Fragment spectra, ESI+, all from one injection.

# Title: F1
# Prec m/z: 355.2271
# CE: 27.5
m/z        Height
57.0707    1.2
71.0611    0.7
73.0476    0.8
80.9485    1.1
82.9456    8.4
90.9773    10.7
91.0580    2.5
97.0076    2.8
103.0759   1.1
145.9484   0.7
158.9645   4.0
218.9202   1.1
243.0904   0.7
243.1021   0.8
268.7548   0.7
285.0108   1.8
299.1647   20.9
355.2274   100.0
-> Neutral losses: C4H8 to 299.1647. Low-mass fragments fit 103.0759 C5H11O2+. Observed at 4.5 min.

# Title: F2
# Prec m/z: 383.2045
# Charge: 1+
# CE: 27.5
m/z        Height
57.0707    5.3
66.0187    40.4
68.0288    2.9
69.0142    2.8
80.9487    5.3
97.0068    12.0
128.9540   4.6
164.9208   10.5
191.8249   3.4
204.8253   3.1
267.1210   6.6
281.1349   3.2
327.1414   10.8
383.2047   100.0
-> The ion is C18H32NaO7+. This scan alone may not settle the call. Observed at 4.6 min.

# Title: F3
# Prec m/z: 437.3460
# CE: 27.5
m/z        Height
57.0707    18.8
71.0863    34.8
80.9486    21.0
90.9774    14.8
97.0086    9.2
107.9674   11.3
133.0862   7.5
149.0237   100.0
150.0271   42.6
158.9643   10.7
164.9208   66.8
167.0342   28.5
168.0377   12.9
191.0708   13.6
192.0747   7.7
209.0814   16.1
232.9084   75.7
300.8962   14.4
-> The ion is C26H46NO4+. The selected precursor is its M+1 isotope peak. Observed at 4.6 min.

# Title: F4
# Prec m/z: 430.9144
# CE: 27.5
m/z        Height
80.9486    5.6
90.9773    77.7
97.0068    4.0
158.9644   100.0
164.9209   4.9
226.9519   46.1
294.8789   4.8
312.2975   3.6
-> Reads as salt cluster ion (C6H6O12Na7+). Confidence 0.84. Observed at 4.6 min.

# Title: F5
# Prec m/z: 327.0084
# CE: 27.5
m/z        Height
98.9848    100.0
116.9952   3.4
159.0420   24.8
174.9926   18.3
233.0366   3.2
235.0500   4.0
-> Best ion formula, uncertain: C9H19Cl3O4P+. Observed at 4.6 min.

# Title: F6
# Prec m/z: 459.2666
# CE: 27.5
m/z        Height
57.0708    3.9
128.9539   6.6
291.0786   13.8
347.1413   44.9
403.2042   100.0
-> Best ion formula, uncertain: C27H40O4P+. Confidence 0.54. Observed at 4.6 min.
Assigned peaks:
  291.0786: C15H16O4P+ loss of C12H24
  347.1413: C19H24O4P+ loss of C8H16
  403.2042: C23H32O4P+ loss of C4H8

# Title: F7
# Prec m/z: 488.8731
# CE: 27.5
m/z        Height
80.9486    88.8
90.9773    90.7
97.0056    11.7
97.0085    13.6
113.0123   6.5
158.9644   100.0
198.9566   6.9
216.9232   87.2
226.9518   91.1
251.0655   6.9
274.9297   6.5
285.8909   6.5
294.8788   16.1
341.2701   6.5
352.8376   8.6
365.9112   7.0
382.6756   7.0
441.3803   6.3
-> Reads as inorganic or metal-containing ion. Confidence 0.80. Observed at 4.6 min.

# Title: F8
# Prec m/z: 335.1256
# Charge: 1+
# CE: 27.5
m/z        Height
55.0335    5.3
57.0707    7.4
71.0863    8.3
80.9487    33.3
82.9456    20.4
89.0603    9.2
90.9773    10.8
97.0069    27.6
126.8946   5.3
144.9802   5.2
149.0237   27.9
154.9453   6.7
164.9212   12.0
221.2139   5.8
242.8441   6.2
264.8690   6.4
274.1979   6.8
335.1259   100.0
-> The ion is C19H20NaO4+. Another ion of the same compound would help confirm this. Observed at 4.6 min.

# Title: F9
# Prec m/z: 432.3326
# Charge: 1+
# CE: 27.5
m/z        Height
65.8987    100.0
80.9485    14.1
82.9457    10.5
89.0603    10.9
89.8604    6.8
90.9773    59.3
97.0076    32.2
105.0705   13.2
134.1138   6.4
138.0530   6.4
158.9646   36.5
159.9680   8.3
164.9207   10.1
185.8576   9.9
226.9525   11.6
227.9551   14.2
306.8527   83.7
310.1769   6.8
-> Best ion formula, uncertain: C23H46NO6+. This spectrum alone may not be enough to confirm it. Much of the strong signal is not assigned to this ion. Observed at 4.6 min.

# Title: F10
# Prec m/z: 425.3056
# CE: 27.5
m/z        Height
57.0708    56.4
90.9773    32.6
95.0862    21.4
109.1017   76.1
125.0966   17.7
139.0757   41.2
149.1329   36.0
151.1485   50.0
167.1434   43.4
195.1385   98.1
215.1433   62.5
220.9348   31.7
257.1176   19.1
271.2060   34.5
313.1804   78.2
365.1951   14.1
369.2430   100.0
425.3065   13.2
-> Ion C28H41O3+, likely [M+H]+ of C28H40O3; structure open. Confidence 0.87. Observed at 4.6 min.
Assigned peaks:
  57.0708: C4H9+
  95.0862: C7H11+
  109.1017: C8H13+
  125.0966: C8H13O+
  139.0757: C8H11O2+
  149.1329: C11H17+
  151.1485: C11H19+
  167.1434: C11H19O+
  195.1385: C12H19O2+
  215.1433: C15H19O+
  257.1176: C16H17O3+ loss of C12H24
  271.2060: C19H27O+ loss of C9H14O2
  313.1804: C20H25O3+ loss of C8H16
  369.2430: C24H33O3+ loss of C4H8
  425.3065: precursor

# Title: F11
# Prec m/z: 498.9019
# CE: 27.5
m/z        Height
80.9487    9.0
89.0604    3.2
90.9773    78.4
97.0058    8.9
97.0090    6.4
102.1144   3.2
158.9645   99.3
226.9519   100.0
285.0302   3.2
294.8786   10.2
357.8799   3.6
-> Reads as salt cluster ion (C7H3O10F6Na6+). Confidence 0.96. Observed at 4.6 min.

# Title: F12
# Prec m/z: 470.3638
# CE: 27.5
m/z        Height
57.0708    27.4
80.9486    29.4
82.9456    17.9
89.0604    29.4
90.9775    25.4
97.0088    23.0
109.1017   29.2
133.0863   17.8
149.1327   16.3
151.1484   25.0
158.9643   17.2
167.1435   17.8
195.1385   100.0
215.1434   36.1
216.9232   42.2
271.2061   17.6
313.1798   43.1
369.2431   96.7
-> Best ion formula, uncertain: C30H48NO3+. Confidence 0.51. Observed at 4.6 min.
Assigned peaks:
  57.0708: C4H9+
  109.1017: C8H13+
  149.1327: C11H17+
  151.1484: C11H19+
  167.1435: C11H19O+
  195.1385: C12H19O2+
  215.1434: C15H19O+
  271.2061: C19H27O+ loss of C11H21NO2
  313.1798: C20H25O3+ loss of C10H23N
  369.2431: C24H33O3+ loss of C6H15N

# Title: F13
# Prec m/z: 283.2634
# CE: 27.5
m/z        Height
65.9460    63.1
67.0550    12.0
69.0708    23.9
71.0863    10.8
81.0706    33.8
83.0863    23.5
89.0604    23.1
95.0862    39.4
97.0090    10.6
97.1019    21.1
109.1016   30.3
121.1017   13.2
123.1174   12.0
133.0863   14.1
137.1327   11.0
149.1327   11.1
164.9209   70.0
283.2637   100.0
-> Ion C18H35O2+, likely [M+H]+ of C18H34O2; structure open. Confidence 0.90. Observed at 4.6 min.
Assigned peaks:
  67.0550: C5H7+
  69.0708: C5H9+
  71.0863: C5H11+
  81.0706: C6H9+
  83.0863: C6H11+
  95.0862: C7H11+ loss of C11H24O2
  97.1019: C7H13+ loss of C11H22O2
  109.1016: C8H13+ loss of C10H22O2
  121.1017: C9H13+ loss of C9H22O2
  123.1174: C9H15+ loss of C9H20O2
  137.1327: C10H17+ loss of C8H18O2
  149.1327: C11H17+ loss of C7H18O2
  283.2637: precursor

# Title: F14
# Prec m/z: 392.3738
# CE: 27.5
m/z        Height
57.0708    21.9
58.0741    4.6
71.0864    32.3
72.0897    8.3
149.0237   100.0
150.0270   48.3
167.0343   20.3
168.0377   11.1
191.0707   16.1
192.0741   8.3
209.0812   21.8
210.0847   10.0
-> Best ion formula, uncertain: C22H50NO4+. The spectrum may be mixed. Observed at 4.6 min.

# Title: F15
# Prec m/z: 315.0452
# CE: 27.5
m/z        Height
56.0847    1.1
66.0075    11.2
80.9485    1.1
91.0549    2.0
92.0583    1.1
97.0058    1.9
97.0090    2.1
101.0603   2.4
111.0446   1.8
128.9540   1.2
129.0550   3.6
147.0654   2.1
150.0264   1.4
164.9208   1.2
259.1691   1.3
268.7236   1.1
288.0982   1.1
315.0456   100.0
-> Low-mass fragments fit 129.0550 C6H9O3+, 111.0446 C6H7O2+, 101.0603 C5H9O2+, 91.0549 C7H7+. Possible markers: 91.0549 (benzyl or tropylium). Observed at 4.7 min.

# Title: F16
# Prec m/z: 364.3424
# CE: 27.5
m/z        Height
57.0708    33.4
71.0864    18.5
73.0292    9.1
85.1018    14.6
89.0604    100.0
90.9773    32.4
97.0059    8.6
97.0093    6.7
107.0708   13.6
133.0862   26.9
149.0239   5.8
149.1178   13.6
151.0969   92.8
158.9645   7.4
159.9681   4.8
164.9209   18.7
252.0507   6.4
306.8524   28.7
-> [M+NH4]+ of C20H42O4; a weak lead is 2-[2-(2-tetradecoxyethoxy)ethoxy]ethanol, CCCCCCCCCCCCCCOCCOCCOCCO or something close to it. Confidence 0.60. Observed at 4.7 min.
Structure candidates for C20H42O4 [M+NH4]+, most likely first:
  2-[2-(2-tetradecoxyethoxy)ethoxy]ethanol, CCCCCCCCCCCCCCOCCOCCOCCO 60%
  not listed 40%
Assigned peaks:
  57.0708: C4H9+
  71.0864: C5H11+
  73.0292: C3H5O2+
  85.1018: C6H13+
  107.0708: C4H11O3+
  149.1178: C7H17O3+
  151.0969: C6H15O4+

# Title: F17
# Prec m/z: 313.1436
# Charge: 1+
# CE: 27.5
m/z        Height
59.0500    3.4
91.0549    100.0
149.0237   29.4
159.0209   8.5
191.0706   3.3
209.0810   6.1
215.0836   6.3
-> [M+H]+ of C19H20O4; probably Benzyl butyl phthalate, CCCCOC(=O)c1ccccc1C(=O)OCc1ccccc1 or a near isomer. Class: Benzene and substituted derivatives. Confidence 0.83. Observed at 4.7 min.
Structure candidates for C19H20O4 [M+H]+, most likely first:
  Benzyl butyl phthalate, CCCCOC(=O)c1ccccc1C(=O)OCc1ccccc1 83%
  not listed 17%
Assigned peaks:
  91.0549: C7H7+
  149.0237: C8H5O3+ loss of C11H16O
  209.0810: C11H13O4+ loss of C8H8

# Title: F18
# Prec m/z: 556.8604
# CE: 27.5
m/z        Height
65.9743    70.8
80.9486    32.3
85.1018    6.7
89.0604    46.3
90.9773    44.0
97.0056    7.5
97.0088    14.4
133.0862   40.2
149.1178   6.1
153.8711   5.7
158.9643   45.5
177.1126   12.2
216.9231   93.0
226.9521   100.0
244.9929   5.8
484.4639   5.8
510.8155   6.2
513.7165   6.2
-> Reads as inorganic or metal-containing ion. Confidence 0.80. Observed at 4.7 min.

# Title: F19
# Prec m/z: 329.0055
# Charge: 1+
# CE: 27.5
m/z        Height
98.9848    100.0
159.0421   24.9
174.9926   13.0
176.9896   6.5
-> Best ion formula, uncertain: C9H19Cl3O4P+. The selected precursor is its M+2 isotope peak. Observed at 4.8 min.

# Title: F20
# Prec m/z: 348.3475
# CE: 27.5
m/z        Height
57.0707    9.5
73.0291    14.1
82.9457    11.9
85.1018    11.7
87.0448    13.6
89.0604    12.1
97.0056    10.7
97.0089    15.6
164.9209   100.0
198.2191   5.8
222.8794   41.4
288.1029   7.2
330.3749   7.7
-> Low-mass fragments fit 89.0604 C4H9O2+, 87.0448 C4H7O2+, 85.1018 C6H13+. Observed at 4.8 min.

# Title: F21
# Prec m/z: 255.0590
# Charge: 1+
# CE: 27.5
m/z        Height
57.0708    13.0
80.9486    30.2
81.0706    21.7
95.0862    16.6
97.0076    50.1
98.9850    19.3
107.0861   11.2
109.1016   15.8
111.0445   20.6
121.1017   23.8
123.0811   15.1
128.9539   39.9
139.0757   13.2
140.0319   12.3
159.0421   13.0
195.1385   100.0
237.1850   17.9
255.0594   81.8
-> No confident match or formula. Observed at 4.8 min.

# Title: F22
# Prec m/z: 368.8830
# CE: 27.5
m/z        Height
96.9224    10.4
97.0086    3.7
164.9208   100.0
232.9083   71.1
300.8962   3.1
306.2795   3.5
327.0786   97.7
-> Reads as inorganic or metal-containing ion. Confidence 0.80. The spectrum may be mixed. Observed at 4.8 min.

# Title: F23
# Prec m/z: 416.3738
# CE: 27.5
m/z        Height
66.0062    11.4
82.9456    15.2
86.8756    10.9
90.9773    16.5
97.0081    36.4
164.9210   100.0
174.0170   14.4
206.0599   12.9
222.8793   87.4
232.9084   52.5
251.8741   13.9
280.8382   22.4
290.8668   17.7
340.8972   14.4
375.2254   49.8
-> Best ion formula, uncertain: C24H50NO4+. This scan alone may not settle the call. Much of the strong signal is not assigned to this ion. Observed at 4.8 min.

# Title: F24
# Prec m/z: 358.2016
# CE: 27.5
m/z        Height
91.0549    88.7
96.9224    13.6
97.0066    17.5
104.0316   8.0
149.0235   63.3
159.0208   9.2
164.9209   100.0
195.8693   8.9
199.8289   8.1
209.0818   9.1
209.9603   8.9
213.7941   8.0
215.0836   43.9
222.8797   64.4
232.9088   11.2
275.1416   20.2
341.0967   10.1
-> Best ion formula, uncertain: C21H28NO4+. This spectrum alone may not be enough to confirm it. Much of the strong signal is not assigned to this ion. Observed at 4.8 min.

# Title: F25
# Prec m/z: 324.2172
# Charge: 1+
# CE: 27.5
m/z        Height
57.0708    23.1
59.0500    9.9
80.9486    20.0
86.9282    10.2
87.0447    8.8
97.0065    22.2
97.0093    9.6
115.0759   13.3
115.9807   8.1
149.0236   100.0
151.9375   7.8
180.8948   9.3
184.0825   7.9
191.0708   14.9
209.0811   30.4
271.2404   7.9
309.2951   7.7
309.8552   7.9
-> The ion is C18H30NO4+. This scan alone may not settle the call. Confidence 0.93. Observed at 4.8 min.
Assigned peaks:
  57.0708: C4H9+
  59.0500: C3H7O+
  87.0447: C4H7O2+
  115.0759: C6H11O2+
  149.0236: C8H5O3+ loss of C10H25NO
  209.0811: C11H13O4+ loss of C7H17N

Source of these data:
Organism: Homo sapiens
Mass spectrometer: Thermo Q Exactive Orbitrap
Preparation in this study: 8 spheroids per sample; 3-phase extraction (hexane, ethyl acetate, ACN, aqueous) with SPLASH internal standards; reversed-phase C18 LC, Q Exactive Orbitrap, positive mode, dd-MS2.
Run details: strain: TERT-hWA; time: day 0; treatment: adipogenic differentiation cocktail; method: hexane phase; reversed phase C18; positive mode; extract: hexane phase; material: Adipocyte spheroids
Project: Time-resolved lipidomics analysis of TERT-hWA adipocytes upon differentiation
